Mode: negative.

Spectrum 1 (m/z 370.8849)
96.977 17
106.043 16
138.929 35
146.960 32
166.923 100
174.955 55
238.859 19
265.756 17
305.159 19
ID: Reads as inorganic or metal-containing ion. The spectrum may be mixed. RT 822 s. Collision energy 35.

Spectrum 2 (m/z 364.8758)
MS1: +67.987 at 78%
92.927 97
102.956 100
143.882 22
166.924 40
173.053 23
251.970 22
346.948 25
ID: Reads as inorganic or metal-containing ion. RT 812 s. Collision energy 35.

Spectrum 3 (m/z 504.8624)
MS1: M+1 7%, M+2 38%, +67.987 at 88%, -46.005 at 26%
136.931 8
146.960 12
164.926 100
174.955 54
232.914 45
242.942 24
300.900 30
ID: Reads as inorganic or metal-containing ion. RT 818 s. Collision energy 35.

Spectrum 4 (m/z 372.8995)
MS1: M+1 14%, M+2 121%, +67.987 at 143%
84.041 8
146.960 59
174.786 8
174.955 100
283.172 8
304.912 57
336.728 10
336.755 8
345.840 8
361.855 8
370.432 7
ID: Reads as inorganic or metal-containing ion. RT 834 s. Collision energy 35.

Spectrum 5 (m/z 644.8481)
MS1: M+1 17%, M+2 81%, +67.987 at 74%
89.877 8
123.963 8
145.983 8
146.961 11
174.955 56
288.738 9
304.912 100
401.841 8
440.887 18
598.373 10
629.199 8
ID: Reads as inorganic or metal-containing ion. RT 818 s. Collision energy 35.

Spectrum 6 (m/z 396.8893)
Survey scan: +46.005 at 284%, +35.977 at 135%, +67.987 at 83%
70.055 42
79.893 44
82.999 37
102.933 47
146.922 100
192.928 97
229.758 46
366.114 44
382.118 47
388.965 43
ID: Reads as inorganic or metal-containing ion. RT 808 s. Collision energy 35.

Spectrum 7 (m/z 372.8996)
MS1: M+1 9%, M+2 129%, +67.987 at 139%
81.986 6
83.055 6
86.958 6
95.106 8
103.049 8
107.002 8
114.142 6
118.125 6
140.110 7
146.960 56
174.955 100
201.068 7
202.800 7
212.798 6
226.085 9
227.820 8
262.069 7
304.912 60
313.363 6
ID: Reads as inorganic or metal-containing ion. RT 804 s. Collision energy 35.

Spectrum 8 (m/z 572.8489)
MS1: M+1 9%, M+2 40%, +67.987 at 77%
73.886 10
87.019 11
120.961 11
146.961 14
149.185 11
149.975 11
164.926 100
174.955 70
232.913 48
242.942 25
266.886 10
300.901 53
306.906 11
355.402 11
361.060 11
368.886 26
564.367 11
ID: Reads as inorganic or metal-containing ion. RT 811 s. Collision energy 35.

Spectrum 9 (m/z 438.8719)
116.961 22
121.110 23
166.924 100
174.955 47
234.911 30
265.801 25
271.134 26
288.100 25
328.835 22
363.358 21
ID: Reads as inorganic or metal-containing ion. A better scan would help confirm this. The spectrum may be mixed. RT 826 s. Collision energy 35.

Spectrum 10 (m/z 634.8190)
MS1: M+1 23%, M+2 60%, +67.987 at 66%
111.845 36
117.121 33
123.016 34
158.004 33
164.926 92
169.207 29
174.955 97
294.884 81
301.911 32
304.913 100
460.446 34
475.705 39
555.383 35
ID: Reads as inorganic or metal-containing ion. RT 821 s. Collision energy 35.

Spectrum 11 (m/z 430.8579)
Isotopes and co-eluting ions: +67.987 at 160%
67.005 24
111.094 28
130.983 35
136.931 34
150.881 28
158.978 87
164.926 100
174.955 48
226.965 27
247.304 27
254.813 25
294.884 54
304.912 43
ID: Reads as inorganic or metal-containing ion. RT 802 s. Collision energy 35.

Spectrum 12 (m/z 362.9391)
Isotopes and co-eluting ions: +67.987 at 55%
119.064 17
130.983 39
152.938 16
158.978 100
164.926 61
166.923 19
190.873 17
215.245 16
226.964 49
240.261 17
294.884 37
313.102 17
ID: Reads as inorganic or metal-containing ion. RT 834 s. Collision energy 35.

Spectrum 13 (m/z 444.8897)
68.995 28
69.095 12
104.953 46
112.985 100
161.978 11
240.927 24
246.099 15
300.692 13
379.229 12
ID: Reads as inorganic or metal-containing ion. The spectrum may be mixed. RT 833 s. Collision energy 35.

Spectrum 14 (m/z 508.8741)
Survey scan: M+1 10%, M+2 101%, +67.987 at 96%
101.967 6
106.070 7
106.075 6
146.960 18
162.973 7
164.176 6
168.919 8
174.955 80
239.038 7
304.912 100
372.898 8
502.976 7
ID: Reads as inorganic or metal-containing ion. RT 830 s. Collision energy 35.

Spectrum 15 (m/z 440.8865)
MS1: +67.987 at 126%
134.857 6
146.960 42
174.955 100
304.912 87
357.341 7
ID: Reads as inorganic or metal-containing ion. A better scan would help confirm this. RT 823 s. Collision energy 35.

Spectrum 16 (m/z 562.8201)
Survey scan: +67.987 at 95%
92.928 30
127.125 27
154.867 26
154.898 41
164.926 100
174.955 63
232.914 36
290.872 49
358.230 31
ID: Reads as inorganic or metal-containing ion. RT 809 s. Collision energy 35.

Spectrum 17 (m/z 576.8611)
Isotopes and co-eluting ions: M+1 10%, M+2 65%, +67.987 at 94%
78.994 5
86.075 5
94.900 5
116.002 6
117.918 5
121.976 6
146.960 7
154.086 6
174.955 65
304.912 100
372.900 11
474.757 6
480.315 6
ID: Reads as inorganic or metal-containing ion. RT 801 s. Collision energy 35.

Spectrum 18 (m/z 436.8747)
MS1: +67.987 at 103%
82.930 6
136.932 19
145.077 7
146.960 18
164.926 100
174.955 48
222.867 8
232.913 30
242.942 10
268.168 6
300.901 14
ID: Reads as inorganic or metal-containing ion. RT 813 s. Collision energy 35.

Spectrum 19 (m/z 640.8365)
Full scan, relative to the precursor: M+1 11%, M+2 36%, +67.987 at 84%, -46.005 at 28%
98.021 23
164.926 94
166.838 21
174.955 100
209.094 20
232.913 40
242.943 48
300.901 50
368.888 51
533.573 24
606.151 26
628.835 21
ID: Reads as inorganic or metal-containing ion. RT 805 s. Collision energy 35.

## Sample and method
Sample origin: Homo sapiens
MS platform: Obitrap ID-X Tribrid
This injection: material: tibial bone; time: 2-10 days (fresh, pre-placement); method: HILIC, negative ESI, metabolomics; clinical group: deceased body donor; decomposition stage: Fresh
Project: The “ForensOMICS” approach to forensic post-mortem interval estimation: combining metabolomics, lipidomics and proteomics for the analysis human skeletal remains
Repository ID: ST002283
